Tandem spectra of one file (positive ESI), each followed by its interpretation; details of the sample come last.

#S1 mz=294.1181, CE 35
85.0290 9 C4H5O2+
98.0607 7 C5H8NO+
100.0399 6 C4H6NO2+
126.0551 20 C6H8NO2+
138.0551 100 C7H8NO2+
144.0657 20 C6H10NO3+
168.0656 21 C8H10NO3+
175.1113 6
186.0764 27 C8H12NO4+
218.8311 20
218.8428 6
221.1173 28
276.1079 20 C11H18NO7+
277.1800 9
[M+H]+ of C11H19NO8; probably N-Acetylmuramic Acid, CC(=O)NC1C(O)OC(CO)C(O)C1OC(C)C(=O)O or a near isomer. Confidence 0.87. It comes off at 364 s.
Candidates for C11H19NO8 [M+H]+, with the chance of each: N-Acetylmuramic Acid, CC(=O)NC1C(O)OC(CO)C(O)C1OC(C)C(=O)O: 61%; something else: 39%

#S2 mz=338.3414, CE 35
57.0707 22 C4H9+
69.0706 32 C5H9+
71.0863 17 C5H11+
81.0706 19 C6H9+
83.0862 34 C6H11+
95.0861 20 C7H11+
97.1017 29 C7H13+
111.1171 12 C8H15+
121.1015 11 C9H13+
135.1169 13 C10H15+
149.1326 12 C11H17+
303.3044 14 C22H39+
321.3149 28
338.3416 100 C22H44NO+ precursor
Ion C22H44NO+, likely [M+H]+ of C22H43NO; structure open. Class: Fatty Acyls. Confidence 0.94. It comes off at 369 s.

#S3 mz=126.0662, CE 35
83.0610 3 C4H7N2+
108.0560 2 C5H6N3+
109.0400 5 C5H5N2O+
126.0663 100 C5H8N3O+ precursor
[M+H]+ of C5H7N3O; best candidate, uncertain: 5-methylcytosine, Cc1cnc(=O)[nH]c1N. Class: Diazines. Confidence 0.52. It comes off at 358 s.
Candidates for C5H7N3O [M+H]+, with the chance of each: 5-methylcytosine, Cc1cnc(=O)[nH]c1N: 52%; 1-Methylcytosine, Cn1ccc(N)nc1=O: 4%; something else: 44%

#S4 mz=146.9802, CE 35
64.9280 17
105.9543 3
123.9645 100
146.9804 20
Probably not a sample metabolite as such: magnesium adduct ion, MgC2H4N2O2Cl+. Confidence 0.69. It comes off at 363 s.

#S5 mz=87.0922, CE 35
53.0394 3
58.0659 2
70.0659 100 C4H8N+
87.0923 23 C4H11N2+ precursor
Ion C4H11N2+, likely [M+H]+ of C4H10N2; structure open. Confidence 0.85. It comes off at 358 s.
Candidates for C4H10N2 [M+H]+, with the chance of each: 2-methylprop-1-ene-1,1-diamine, CC(C)=C(N)N: 11%; 1-imino-2-methylpropan-2-amine, CC(C)(N)C=N: 4%; but-3-ene-1,1-diamine, C=CCC(N)N: 4%; 2-(methylideneamino)propan-2-amine, C=NC(C)(C)N: 4%; pyrrolidin-3-amine, NC1CCNC1: 3%; something else: 74%

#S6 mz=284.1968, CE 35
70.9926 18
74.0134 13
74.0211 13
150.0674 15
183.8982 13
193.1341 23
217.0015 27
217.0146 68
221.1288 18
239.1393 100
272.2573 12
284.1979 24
Tentative composition C14H26N3O3+. This scan alone may not settle the call. It comes off at 365 s.

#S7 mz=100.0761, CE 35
55.0550 1 C4H7+
57.0707 1 C4H9+
58.0295 1 C2H4NO+
58.0659 2 C3H8N+
69.0342 1 C4H5O+
72.0451 7 C3H6NO+
82.0657 3 C5H8N+
83.0247 1
83.0497 2 C5H7O+
83.0861 3
100.0761 100 C5H10NO+ precursor
Ion C5H10NO+, likely [M+H]+ of C5H9NO; structure open. Confidence 0.88. It comes off at 368 s.
Candidates for C5H9NO [M+H]+, with the chance of each: Butyl isocyanate, CCCCN=C=O: 17%; 4-ethylazetidin-2-one, CCC1CC(=O)N1: 7%; something else: 76%

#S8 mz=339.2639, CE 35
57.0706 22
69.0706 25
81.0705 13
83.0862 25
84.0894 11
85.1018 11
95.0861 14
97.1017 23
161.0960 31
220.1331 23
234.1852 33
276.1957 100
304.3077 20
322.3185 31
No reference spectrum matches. No confident formula. Small ions: 97.1017 C7H13+, 95.0861 C7H11+, 85.1018 C6H13+, 81.0705 C6H9+. It comes off at 361 s.

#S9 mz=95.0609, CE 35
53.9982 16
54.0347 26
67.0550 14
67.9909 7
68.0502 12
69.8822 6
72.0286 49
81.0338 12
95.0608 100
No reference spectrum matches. No confident formula. The spectrum may be mixed. It comes off at 366 s.

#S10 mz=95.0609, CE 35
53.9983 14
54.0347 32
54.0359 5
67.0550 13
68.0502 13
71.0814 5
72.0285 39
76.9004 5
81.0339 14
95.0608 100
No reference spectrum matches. No confident formula. Precursor loses HCN to 68.0502. The spectrum may be mixed. It comes off at 355 s.

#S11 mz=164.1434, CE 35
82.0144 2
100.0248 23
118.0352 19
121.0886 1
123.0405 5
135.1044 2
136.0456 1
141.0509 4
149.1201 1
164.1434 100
Tentative composition C11H18N+. This spectrum alone may not be enough to confirm it. The spectrum may be mixed. It comes off at 375 s.

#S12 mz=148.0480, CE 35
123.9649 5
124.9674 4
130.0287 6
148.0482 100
Composition C5H7N3NaO+; not identified further. Another ion of the same compound would help confirm this. It comes off at 353 s.

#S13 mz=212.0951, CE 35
58.0659 1 C3H8N+
59.0500 1 C3H7O+
72.0815 5 C4H10N+
90.0919 10 C4H12NO+
123.0112 8 C3H7O3S+
168.0689 3 C5H14NO3S+
212.0951 100 C7H18NO4S+ precursor
Composition C7H18NO4S+; not identified further. Class: Organic sulfonic acids and derivatives. Confidence 1.00. It comes off at 365 s.
Candidates for C7H17NO4S [M+H]+, with the chance of each: C[N+](C)(CCO)CCCS(=O)(=O)[O-]: 30%; something else: 70%

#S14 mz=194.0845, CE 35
58.0659 5 C3H8N+
59.0499 2
71.0737 6
72.0815 65 C4H10N+
84.0815 1
123.0113 23 C3H7O3S+
135.0442 15
141.0216 4
147.0806 15
194.0847 100 C7H16NO3S+ precursor
Tentative composition C7H16NO3S+. Confidence 0.77. It comes off at 367 s.

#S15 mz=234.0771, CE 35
57.0707 3
112.0737 19 C4H11NNaO+
144.9931 85 C3H6NaO3S+
163.0040 2
178.1227 9
186.0197 4
187.8829 10
210.8992 6
218.1545 2
222.0057 2
222.0178 2
234.0772 100 C7H17NNaO4S+ precursor
[M+Na]+ of C7H17NO4S; best candidate, uncertain: C[N+](C)(CCO)CCCS(=O)(=O)[O-]. Class: Organic sulfonic acids and derivatives. Confidence 0.54. It comes off at 371 s.
Candidates for C7H17NO4S [M+Na]+, with the chance of each: C[N+](C)(CCO)CCCS(=O)(=O)[O-]: 54%; something else: 46%

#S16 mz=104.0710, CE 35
57.0343 31 C3H5O+
58.0659 7 C3H8N+
62.9299 8
74.0985 5
86.0607 100 C4H8NO+
98.9174 4
104.0711 97 C4H10NO2+ precursor
Likely 3-aminoisobutanoic acid, CC(CN)C(=O)O (C4H9NO2, [M+H]+). Confidence 0.80. It comes off at 356 s.
Candidates for C4H9NO2 [M+H]+, with the chance of each: 3-aminoisobutanoic acid, CC(CN)C(=O)O: 80%; something else: 20%

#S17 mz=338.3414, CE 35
57.0707 23 C4H9+
69.0706 33 C5H9+
71.0863 17 C5H11+
81.0705 17 C6H9+
83.0862 31 C6H11+
95.0860 17 C7H11+
97.1017 27 C7H13+
109.1016 12 C8H13+
111.1172 14 C8H15+
121.1016 11 C9H13+
135.1169 13 C10H15+
303.3047 16 C22H39+
321.3153 26 C22H41O+
338.3416 100 C22H44NO+ precursor
Likely the lipid FA 22:1 amide (C22H43NO, [M+H]+). Confidence 0.85. It comes off at 357 s.

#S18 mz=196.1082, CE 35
59.0613 7 C2H7N2+
72.0815 6 C4H10N+
138.0550 100 C7H8NO2+
Tentative composition C9H14N3O2+. Confidence 0.64. It comes off at 354 s.

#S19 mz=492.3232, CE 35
57.0706 16 C4H9+
59.9963 12
62.0839 10
73.9976 11
74.0082 10
74.0324 11
75.0493 11
132.9513 11
251.0468 97 C12H12O4P+
307.1084 59
359.3111 10
363.1719 100 C20H28O4P+
419.2349 64 C24H36O4P+
475.2974 57 C28H44O4P+
Ion C28H47NO4P+, likely [M+NH4]+ of C28H43O4P; structure open. This scan alone may not settle the call. Confidence 0.71. It comes off at 359 s.
Candidates for C28H43O4P [M+NH4]+, with the chance of each: bis(2,4-ditert-butylphenyl) hydrogen phosphate, CC(C)(C)c1ccc(OP(=O)(O)Oc2ccc(C(C)(C)C)cc2C(C)(C)C)c(C(C)(C)C)c1: 25%; bis(2,6-ditert-butylphenyl) hydrogen phosphate, CC(C)(C)c1cccc(C(C)(C)C)c1OP(=O)(O)Oc1c(C(C)(C)C)cccc1C(C)(C)C: 7%; CC(C)(C)CC(C)(C)c1ccc(OP(=O)(O)Oc2ccc(C(C)(C)CC(C)(C)C)cc2)cc1: 3%; something else: 65%

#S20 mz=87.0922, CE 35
53.0394 3
58.0659 3
70.0659 100 C4H8N+
87.0923 28 C4H11N2+ precursor
Ion C4H11N2+, likely [M+H]+ of C4H10N2; structure open. Confidence 0.85. It comes off at 369 s.
Candidates for C4H10N2 [M+H]+, with the chance of each: 2-methylprop-1-ene-1,1-diamine, CC(C)=C(N)N: 11%; 1-imino-2-methylpropan-2-amine, CC(C)(N)C=N: 4%; but-3-ene-1,1-diamine, C=CCC(N)N: 4%; 2-(methylideneamino)propan-2-amine, C=NC(C)(C)N: 4%; pyrrolidin-3-amine, NC1CCNC1: 3%; something else: 74%

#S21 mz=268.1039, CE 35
136.0618 100 C5H6N5+
268.1039 22 C10H14N5O4+ precursor
[M+H]+ of C10H13N5O4; a weak lead is Adenosine, Nc1ncnc2c1ncn2C1OC(CO)C(O)C1O or something close to it. This scan alone may not settle the call. Confidence 0.60. It comes off at 360 s.
Candidates for C10H13N5O4 [M+H]+, with the chance of each: Adenosine, Nc1ncnc2c1ncn2C1OC(CO)C(O)C1O: 28%; something else: 72%

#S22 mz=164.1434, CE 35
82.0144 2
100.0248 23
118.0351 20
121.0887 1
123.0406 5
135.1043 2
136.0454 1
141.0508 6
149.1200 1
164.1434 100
Tentative composition C11H18N+. This spectrum alone may not be enough to confirm it. The spectrum may be mixed. It comes off at 361 s.

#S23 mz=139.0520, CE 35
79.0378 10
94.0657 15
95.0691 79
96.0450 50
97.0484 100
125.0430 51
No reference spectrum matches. No confident formula. Small ions: 96.0450 C5H6NO+. The spectrum may be mixed. It comes off at 373 s.

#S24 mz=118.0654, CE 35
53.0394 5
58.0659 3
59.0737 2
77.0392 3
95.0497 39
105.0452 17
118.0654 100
Tentative composition C8H8N+. It comes off at 370 s.

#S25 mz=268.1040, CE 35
136.0619 100 C5H6N5+
268.1042 21 C10H14N5O4+ precursor
[M+H]+ of C10H13N5O4; probably Adenosine, Nc1ncnc2c1ncn2C1OC(CO)C(O)C1O or a near isomer. Confidence 0.81. It comes off at 372 s.
Candidates for C10H13N5O4 [M+H]+, with the chance of each: Adenosine, Nc1ncnc2c1ncn2C1OC(CO)C(O)C1O: 39%; something else: 61%

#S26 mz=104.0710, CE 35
57.0343 29 C3H5O+
58.0660 10 C3H8N+
60.0816 7 C3H10N+
62.9300 5
78.0089 4
86.0607 100 C4H8NO+
104.0711 86 C4H10NO2+ precursor
Likely 3-aminoisobutanoic acid, CC(CN)C(=O)O (C4H9NO2, [M+H]+). Confidence 0.80. It comes off at 367 s.
Candidates for C4H9NO2 [M+H]+, with the chance of each: 3-aminoisobutanoic acid, CC(CN)C(=O)O: 80%; something else: 20%

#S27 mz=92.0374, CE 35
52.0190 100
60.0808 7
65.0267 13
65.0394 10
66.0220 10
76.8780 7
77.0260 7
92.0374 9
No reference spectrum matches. No confident formula. Precursor loses HCN to 65.0267. It comes off at 361 s.

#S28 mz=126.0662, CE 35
83.0611 3 C4H7N2+
108.0561 2 C5H6N3+
109.0400 5 C5H5N2O+
126.0664 100 C5H8N3O+ precursor
[M+H]+ of C5H7N3O; best candidate, uncertain: 5-methylcytosine, Cc1cnc(=O)[nH]c1N. Class: Diazines. Confidence 0.52. It comes off at 369 s.
Candidates for C5H7N3O [M+H]+, with the chance of each: 5-methylcytosine, Cc1cnc(=O)[nH]c1N: 52%; 1-Methylcytosine, Cn1ccc(N)nc1=O: 4%; something else: 44%

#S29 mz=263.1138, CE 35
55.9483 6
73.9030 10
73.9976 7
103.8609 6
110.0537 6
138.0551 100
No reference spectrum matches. Candidate ion formulas, none certain: C12H15N4O3+ (score 0.44, explains 43%). Small ions: 138.0551 C7H8NO2+. It comes off at 365 s.

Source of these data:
Mass spectrometer: Q Exactive
This injection: material: standard mix of compounds in water; method: HILIC positive mode DDA; run type: standard; chromatography: HILIC; SeQuant ZIC- pHILIC (150 x 2.1mm,5um); sample source: Standards
Dataset: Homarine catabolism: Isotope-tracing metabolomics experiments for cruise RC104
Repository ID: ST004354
